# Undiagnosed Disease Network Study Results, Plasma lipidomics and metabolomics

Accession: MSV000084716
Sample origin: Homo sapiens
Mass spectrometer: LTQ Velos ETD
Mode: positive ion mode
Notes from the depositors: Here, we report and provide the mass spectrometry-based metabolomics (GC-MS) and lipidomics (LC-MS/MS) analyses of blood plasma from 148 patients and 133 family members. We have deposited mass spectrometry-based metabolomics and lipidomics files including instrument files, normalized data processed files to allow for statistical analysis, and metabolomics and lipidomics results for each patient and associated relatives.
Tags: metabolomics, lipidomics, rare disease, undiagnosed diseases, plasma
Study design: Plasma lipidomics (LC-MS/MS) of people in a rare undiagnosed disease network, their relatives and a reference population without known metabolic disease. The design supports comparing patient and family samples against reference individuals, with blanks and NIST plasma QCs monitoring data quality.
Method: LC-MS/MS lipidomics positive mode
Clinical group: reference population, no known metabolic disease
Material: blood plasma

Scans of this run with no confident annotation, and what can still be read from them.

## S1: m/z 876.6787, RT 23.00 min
184.0874;100%,
816.6970;26%,
817.6702;14% C50H92NO5P+•,
815.7377;6%,
693.6813;5%,
858.8604;5%,
527.3970;4%,
185.0532;4%,
858.0389;3%,
311.3836;3%,
840.6775;3%,
692.5816;3%,
564.4657;2%,
526.3466;2%
Identity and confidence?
Likely the lipid PC O-44:6 (C52H94NO7P, [M+H]+). This scan alone may not settle the call.

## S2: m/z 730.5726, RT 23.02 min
392.3321;100% C28H42N+,
339.2899;22% C21H39O3+,
712.6242;14%,
393.0146;2%,
364.2816;2%,
294.3495;1%
Best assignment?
Best ion formula, uncertain: C41H81NO7P+. Likely class: Glycerophospholipids. This scan alone may not settle the call.

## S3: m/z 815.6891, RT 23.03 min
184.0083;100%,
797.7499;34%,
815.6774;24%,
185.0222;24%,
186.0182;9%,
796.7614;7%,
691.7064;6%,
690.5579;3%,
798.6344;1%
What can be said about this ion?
Best ion formula, uncertain: C47H94N2O6P+. What was isolated is the M+2 isotope of that ion.

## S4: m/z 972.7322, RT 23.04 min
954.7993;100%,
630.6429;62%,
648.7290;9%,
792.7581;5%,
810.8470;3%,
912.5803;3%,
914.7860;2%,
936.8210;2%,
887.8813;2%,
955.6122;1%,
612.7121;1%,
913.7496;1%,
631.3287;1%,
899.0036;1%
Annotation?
Best ion formula, uncertain: C54H102NO13+. This scan alone may not settle the call. Much of the strong signal is not assigned to this ion.

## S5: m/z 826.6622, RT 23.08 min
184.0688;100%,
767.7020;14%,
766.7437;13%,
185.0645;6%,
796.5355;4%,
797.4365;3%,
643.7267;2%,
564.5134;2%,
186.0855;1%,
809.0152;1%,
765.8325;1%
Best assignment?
Best ion formula, uncertain: C48H93NO7P+. This scan alone may not settle the call.

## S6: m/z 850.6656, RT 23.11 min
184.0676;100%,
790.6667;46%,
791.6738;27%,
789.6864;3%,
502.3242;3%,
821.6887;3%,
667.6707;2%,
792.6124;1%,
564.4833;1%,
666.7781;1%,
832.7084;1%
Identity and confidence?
Best ion formula, uncertain: C50H93NO7P+. This scan alone may not settle the call.

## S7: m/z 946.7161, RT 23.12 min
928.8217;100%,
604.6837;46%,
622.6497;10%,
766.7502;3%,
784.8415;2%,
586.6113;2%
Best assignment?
Best ion formula, uncertain: C52H100NO13+. This scan alone may not settle the call. Much of the strong signal is not assigned to this ion.

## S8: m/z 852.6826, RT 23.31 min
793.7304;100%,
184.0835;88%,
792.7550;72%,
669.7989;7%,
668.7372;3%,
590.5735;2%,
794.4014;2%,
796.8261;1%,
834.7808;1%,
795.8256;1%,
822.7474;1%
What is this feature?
Best ion formula, uncertain: C50H95NO7P+. This scan alone may not settle the call. Much of the strong signal is not assigned to this ion.

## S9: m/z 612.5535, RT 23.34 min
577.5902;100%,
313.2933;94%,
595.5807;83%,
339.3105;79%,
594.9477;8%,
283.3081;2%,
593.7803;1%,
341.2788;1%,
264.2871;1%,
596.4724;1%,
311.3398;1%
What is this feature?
Ion formula C37H74NO5+; adduct and structure open. This scan alone may not settle the call. Much of the strong signal is not assigned to this ion.

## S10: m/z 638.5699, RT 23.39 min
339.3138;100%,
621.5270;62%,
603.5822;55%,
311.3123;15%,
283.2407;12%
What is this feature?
Reads as inorganic or metal-containing ion.

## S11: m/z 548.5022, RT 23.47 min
107.0488;100% C7H7O+,
149.0594;74% C9H9O2+,
163.1113;11% C11H15O+,
530.5334;8%,
167.0697;6% C9H11O3+,
219.1711;5%,
308.2956;5% C20H38NO+,
204.7810;5%,
435.0773;4%,
395.7552;4%,
155.0862;4%,
187.2042;4%
What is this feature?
Likely Irganox 1076, CCCCCCCCCCCCCCCCCCOC(=O)CCc1cc(C(C)(C)C)c(O)c(C(C)(C)C)c1 or a close isomer (C35H62O3, [M+NH4]+). Likely class: Fatty Acyls.
Ranked candidates for C35H62O3 [M+NH4]+: Irganox 1076, CCCCCCCCCCCCCCCCCCOC(=O)CCc1cc(C(C)(C)C)c(O)c(C(C)(C)C)c1 80%; something else 20%

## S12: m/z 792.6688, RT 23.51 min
264.2682;100% C18H34N+,
282.2789;13% C18H36NO+,
252.2687;12% C17H34N+,
265.2717;9%,
614.6235;5% C42H80NO+,
630.6188;3%,
612.6082;3%,
600.6076;2%,
266.2839;1%,
253.2721;1%,
615.6281;1%,
283.2825;1%
Identity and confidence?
Likely the lipid HexCer 42:2;O2 (C48H91NO8, [M+H-H2O]+).

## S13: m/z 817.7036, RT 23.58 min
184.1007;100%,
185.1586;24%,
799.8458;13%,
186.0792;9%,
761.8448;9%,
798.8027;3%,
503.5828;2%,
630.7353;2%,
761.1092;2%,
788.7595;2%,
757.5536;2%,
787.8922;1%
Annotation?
Best ion formula, uncertain: C47H96N2O6P+. What was isolated is the M+2 isotope of that ion.

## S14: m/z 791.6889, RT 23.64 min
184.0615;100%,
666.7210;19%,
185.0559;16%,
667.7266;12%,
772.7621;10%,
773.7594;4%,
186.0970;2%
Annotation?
Best ion formula, uncertain: C45H94N2O6P+. What was isolated is the M+2 isotope of that ion.

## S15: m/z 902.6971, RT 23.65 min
184.0486;100%,
842.7183;38%,
843.7379;19%,
592.5396;9% C34H75NO4P+,
719.8008;5%,
884.8711;4%,
841.7282;3%,
884.0070;3%,
866.7898;2%,
554.4378;2%,
844.7015;2%,
780.7300;2%,
885.8800;2%,
550.3853;1%
Best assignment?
Best ion formula, uncertain: C54H97NO7P+. This scan alone may not settle the call.

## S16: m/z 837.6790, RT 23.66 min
654.6149;100%,
778.6067;58% C44H86NNaO6P+ loss of C3H9N,
146.9817;22% C2H5NaO4P+,
632.6337;7% C42H82NO2+,
837.6795;6% C47H95N2NaO6P+ (precursor),
653.5997;5%,
184.0732;5%,
777.5949;2%,
652.5906;1%
What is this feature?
Likely the lipid SM 42:1;O2 (C47H95N2O6P, [M+Na]+).

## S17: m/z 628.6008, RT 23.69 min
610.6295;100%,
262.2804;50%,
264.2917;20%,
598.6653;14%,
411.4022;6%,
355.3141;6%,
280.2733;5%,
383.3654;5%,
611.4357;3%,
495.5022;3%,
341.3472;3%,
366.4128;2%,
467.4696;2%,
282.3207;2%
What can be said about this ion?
Ion formula C42H78NO2+; adduct and structure open. This scan alone may not settle the call. Much of the strong signal is not assigned to this ion.

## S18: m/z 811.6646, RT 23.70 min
752.5925;100% C42H84NNaO6P+ loss of C3H9N,
628.5992;74%,
184.0732;24%,
811.6660;20% C45H93N2NaO6P+ (precursor),
146.9817;15% C2H5NaO4P+,
627.5877;4%,
751.5773;4%,
606.6179;4%,
185.0771;1%
What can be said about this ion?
Likely the lipid SM 40:0;O2 (C45H93N2O6P, [M+Na]+).

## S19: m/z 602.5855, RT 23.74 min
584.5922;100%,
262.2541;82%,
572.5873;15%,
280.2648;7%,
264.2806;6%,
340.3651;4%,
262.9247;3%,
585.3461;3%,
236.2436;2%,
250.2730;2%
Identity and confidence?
Best ion formula, uncertain: C40H76NO2+. Much of the strong signal is not assigned to this ion.

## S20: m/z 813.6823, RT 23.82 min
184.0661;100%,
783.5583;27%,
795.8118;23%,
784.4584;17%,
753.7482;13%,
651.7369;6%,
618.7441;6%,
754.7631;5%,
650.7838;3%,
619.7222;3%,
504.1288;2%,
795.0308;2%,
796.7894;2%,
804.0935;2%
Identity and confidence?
Best ion formula, uncertain: C47H94N2O6P+. This scan alone may not settle the call.

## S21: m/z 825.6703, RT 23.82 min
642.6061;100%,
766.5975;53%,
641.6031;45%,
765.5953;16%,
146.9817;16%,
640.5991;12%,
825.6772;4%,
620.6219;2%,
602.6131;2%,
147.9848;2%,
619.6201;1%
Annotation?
Tentatively the lipid SM 41:1;O2 (C46H93N2O6P, [M+Na]+). What was isolated is the M+2 isotope of that ion.

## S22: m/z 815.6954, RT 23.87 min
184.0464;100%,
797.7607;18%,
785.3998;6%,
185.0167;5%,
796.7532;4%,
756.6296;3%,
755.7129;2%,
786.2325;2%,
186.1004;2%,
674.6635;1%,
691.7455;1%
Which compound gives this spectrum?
Ion formula C47H96N2O6P+; adduct and structure open. This scan alone may not settle the call.

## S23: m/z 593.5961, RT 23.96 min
310.3103;100% C20H40NO+,
327.3367;40% C20H43N2O+,
309.3266;23% C20H41N2+,
311.3136;16%,
328.3399;6%
Identity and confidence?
Likely CCCCCCCCCCCCCCCCCC(=O)NCCNC(=O)CCCCCCCCCCCCCCCCC or a close isomer (C38H76N2O2, [M+H]+). Likely class: Fatty Acyls.
Ranked candidates for C38H76N2O2 [M+H]+: CCCCCCCCCCCCCCCCCC(=O)NCCNC(=O)CCCCCCCCCCCCCCCCC 75%; something else 25%

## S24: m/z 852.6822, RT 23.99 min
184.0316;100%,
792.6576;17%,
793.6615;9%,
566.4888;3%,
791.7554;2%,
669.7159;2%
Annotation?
Best ion formula, uncertain: C50H95NO7P+.

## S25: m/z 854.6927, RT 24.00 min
184.0396;100% C11H6NO2+,
795.6700;22%,
794.6962;20%,
185.0406;11%,
824.4835;3%,
671.6729;3%,
186.0581;2%,
836.9059;2%,
835.8998;1%,
670.7616;1%,
837.7325;1%,
567.6139;1%
What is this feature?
Best ion formula, uncertain: C50H97NO7P+. This scan alone may not settle the call.

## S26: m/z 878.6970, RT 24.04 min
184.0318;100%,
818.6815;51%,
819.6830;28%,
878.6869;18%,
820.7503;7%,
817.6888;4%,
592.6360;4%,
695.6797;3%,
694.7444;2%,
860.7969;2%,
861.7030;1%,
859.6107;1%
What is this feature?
Best ion formula, uncertain: C52H97NO7P+. This scan alone may not settle the call.

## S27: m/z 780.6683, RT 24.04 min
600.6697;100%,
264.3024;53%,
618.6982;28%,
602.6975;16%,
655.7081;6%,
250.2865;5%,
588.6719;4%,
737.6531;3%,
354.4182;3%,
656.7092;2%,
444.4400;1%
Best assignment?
Ion formula C47H90NO7+; adduct and structure open. This scan alone may not settle the call.

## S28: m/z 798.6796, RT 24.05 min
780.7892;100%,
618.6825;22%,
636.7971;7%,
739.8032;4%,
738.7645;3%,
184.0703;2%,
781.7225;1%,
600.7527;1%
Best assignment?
Ion formula C47H92NO8+; adduct and structure open. This scan alone may not settle the call. Much of the strong signal is not assigned to this ion.

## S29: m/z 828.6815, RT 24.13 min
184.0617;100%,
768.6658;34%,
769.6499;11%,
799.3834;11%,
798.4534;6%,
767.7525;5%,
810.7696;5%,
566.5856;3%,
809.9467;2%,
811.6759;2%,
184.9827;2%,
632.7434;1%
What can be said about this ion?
Ion formula C48H95NO7P+; adduct and structure open. This scan alone may not settle the call.
